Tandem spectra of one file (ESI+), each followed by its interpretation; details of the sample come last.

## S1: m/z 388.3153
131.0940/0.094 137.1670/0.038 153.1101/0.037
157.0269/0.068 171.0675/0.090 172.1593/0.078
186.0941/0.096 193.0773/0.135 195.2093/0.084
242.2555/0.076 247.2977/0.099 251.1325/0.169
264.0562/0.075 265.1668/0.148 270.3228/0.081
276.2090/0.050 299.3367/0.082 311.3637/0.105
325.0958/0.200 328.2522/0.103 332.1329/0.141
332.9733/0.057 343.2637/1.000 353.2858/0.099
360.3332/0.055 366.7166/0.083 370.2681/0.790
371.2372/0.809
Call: Ion formula probably C20H42N3O4+. This scan alone may not settle the call. Some main peaks are unassigned, so the spectrum may be mixed. RT = 1109 s

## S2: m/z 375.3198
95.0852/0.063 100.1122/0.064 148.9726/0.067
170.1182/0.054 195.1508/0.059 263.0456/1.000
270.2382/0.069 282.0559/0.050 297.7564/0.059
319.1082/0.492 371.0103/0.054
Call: By mass alone: 100.1122 C6H14N+, 95.0852 C7H11+. RT = 1088 s

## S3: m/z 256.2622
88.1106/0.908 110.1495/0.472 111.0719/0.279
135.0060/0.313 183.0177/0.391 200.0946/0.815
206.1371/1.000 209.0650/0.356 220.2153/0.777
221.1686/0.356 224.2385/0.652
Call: Ion formula probably C16H34NO+. Some main peaks are unassigned, so the spectrum may be mixed. RT = 1108 s

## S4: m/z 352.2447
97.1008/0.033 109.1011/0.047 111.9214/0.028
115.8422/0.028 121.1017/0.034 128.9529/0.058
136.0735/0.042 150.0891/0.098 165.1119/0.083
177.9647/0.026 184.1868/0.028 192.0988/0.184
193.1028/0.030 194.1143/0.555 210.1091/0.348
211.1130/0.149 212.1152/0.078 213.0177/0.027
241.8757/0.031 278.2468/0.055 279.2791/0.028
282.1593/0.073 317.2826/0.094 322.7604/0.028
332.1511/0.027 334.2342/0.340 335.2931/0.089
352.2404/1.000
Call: Losses from the precursor: H2O to 334.2342. By mass alone: 121.1017 C9H13+, 109.1011 C8H13+, 97.1008 C7H13+. Candidate ion formulas, none certain: C18H35NNaO4+ (63% of fragment height). RT = 1050 s

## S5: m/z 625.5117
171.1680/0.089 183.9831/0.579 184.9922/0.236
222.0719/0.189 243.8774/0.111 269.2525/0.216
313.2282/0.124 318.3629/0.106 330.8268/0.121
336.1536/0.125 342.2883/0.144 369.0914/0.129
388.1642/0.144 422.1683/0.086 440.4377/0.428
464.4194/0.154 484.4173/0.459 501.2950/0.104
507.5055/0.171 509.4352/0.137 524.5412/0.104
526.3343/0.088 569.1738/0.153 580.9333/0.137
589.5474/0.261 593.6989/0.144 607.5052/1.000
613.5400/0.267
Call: Ion formula probably C36H69N2O6+. This ion alone may not settle the call. RT = 1095 s

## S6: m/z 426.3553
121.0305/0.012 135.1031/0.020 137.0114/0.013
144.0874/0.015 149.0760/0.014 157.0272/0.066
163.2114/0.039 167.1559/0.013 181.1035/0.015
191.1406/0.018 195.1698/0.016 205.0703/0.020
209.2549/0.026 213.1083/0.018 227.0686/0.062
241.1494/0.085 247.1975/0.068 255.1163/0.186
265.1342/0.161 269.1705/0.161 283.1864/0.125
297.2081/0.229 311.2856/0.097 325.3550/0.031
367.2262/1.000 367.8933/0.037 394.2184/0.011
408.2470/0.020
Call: Ion formula probably C25H48NO4+. This scan alone may not settle the call. RT = 1081 s

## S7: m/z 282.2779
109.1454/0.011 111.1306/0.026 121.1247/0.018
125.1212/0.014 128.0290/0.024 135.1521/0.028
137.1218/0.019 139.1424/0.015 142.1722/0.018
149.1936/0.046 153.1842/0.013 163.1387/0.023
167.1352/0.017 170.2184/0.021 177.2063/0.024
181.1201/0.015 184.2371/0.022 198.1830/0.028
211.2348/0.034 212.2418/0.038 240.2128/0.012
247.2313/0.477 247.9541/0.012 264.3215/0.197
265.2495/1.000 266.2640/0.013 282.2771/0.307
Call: Ion formula probably C18H36NO+. RT = 1033 s

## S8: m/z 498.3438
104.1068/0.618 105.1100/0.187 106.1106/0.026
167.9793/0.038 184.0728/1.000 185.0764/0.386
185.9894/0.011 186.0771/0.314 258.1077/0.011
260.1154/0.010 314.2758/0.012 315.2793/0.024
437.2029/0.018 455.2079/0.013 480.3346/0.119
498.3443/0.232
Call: The ion is C24H51NO7P+. Likely class: Glycerophospholipids. The selected precursor is its M+2 isotope peak. RT = 1072 s

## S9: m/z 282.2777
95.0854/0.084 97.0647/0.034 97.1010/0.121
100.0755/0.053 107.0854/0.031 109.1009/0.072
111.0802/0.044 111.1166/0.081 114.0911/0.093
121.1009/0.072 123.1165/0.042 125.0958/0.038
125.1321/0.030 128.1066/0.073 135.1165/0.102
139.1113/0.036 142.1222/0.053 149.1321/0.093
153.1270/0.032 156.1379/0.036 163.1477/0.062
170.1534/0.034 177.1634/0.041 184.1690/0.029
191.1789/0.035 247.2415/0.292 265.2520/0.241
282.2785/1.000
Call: Tentatively the lipid FA 18:1 amide (C18H35NO, [M+H]+). RT = 1102 s.
Assigned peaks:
- m/z 282.2785 C18H36NO+ (precursor)
- m/z 265.2520 C18H33O+ loss of NH3
- m/z 247.2415 C18H31+ loss of H2O + NH3
- m/z 184.1690 C11H22NO+ loss of C7H14
- m/z 170.1534 C10H20NO+
- m/z 156.1379 C9H18NO+
- m/z 153.1270 C10H17O+
- m/z 149.1321 C11H17+
- m/z 142.1222 C8H16NO+
- m/z 139.1113 C9H15O+
- m/z 135.1165 C10H15+
- m/z 128.1066 C7H14NO+
- m/z 125.1321 C9H17+
- m/z 125.0958 C8H13O+
- m/z 123.1165 C9H15+
- m/z 121.1009 C9H13+
- m/z 114.0911 C6H12NO+
- m/z 111.1166 C8H15+
- m/z 111.0802 C7H11O+
- m/z 109.1009 C8H13+
- m/z 107.0854 C8H11+
- m/z 100.0755 C5H10NO+
- m/z 97.1010 C7H13+
- m/z 97.0647 C6H9O+
- m/z 95.0854 C7H11+

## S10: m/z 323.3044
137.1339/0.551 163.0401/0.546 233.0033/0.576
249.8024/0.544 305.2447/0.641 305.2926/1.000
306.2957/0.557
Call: The ion is C20H39N2O+. This scan alone may not settle the call. RT = 1060 s

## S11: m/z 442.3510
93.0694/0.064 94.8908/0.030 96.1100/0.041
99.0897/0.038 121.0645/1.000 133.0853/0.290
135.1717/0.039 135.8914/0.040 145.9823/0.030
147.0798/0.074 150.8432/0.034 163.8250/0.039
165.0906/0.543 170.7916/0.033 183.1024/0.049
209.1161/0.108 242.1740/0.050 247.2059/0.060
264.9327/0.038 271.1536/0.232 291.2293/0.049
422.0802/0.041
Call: Likely formula C25H44O5 ([M+NH4]+, ion C25H48NO5+). RT = 1020 s.
Assigned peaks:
- m/z 271.1536 C14H23O5+
- m/z 242.1740 C13H24NO3+
- m/z 209.1161 C12H17O3+
- m/z 165.0906 C10H13O2+
- m/z 147.0798 C10H11O+
- m/z 121.0645 C8H9O+
- m/z 93.0694 C7H9+

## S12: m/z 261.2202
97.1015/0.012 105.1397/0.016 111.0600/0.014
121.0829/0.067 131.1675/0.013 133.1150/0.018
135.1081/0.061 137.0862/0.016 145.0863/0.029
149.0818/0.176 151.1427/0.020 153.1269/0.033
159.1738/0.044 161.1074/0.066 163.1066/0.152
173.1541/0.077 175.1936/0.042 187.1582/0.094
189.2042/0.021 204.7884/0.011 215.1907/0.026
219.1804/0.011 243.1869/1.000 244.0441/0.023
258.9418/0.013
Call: The ion is C18H29O+. This scan alone may not settle the call. Some main peaks are unassigned, so the spectrum may be mixed. RT = 1065 s

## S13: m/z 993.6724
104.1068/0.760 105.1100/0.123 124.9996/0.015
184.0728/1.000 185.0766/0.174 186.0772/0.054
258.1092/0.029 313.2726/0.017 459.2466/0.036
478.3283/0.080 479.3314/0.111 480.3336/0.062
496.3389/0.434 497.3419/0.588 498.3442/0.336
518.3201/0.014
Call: Ion formula probably C48H101N2O14P2+. The selected precursor is its M+2 isotope peak. RT = 1075 s

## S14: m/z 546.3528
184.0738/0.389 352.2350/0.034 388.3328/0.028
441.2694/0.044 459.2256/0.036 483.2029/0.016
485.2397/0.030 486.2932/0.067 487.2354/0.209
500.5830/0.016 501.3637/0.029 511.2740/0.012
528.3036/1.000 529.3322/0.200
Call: The ion is C28H53NO7P+. This scan alone may not settle the call. Some main peaks are unassigned, so the spectrum may be mixed. RT = 1068 s

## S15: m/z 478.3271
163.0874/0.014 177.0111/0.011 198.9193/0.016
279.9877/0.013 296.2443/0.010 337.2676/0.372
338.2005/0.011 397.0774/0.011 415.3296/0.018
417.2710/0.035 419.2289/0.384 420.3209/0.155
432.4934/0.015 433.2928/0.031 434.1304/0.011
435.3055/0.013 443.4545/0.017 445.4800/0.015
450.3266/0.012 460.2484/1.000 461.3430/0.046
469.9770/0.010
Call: The ion is C24H49NO6P+. This scan alone may not settle the call. RT = 1041 s

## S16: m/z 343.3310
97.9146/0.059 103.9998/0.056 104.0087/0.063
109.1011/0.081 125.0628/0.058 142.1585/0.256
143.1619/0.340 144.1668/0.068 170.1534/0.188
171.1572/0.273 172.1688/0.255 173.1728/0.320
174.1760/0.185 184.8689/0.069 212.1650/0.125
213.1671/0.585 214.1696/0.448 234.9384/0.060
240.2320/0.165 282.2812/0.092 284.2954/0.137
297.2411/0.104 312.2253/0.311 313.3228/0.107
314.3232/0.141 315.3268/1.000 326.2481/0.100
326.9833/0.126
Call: By mass alone: 142.1585 C9H20N+, 109.1011 C8H13+. RT = 1029 s

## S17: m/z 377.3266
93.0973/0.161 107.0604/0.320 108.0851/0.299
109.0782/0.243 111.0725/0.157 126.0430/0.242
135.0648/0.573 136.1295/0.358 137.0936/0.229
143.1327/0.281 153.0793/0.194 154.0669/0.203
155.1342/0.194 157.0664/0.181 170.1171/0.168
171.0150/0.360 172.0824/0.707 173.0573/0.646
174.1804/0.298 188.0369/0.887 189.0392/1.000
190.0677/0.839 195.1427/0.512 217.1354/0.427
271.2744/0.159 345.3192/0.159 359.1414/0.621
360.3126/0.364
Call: By mass alone: 170.1171 C9H16NO2+, 107.0604 C6H7N2+. RT = 1054 s

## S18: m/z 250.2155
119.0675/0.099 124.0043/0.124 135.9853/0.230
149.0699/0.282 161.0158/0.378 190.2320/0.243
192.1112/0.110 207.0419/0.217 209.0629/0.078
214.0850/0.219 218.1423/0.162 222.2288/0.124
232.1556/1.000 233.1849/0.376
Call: Ion formula probably C16H28NO+. This scan alone may not settle the call. Some main peaks are unassigned, so the spectrum may be mixed. RT = 1039 s

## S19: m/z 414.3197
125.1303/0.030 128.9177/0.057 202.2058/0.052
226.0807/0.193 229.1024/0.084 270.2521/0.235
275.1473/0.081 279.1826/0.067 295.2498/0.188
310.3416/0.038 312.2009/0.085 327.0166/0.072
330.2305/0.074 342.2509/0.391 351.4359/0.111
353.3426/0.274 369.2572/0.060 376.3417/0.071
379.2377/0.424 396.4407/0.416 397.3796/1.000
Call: The ion is C23H44NO5+. This scan alone may not settle the call. Some main peaks are unassigned, so the spectrum may be mixed. RT = 1025 s

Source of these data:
Source: Mus musculus
Acquired on: LTQ Orbitrap Velos
Method: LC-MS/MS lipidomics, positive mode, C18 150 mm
Time: 2 days
Strain: C57BL/6J
Treatment: West Nile virus E218A mutant
Material: brain cortex
Extract: MPLEx chloroform/methanol, lipid phase
Study: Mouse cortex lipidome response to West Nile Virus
Tags: omics, lipidomics, WNV
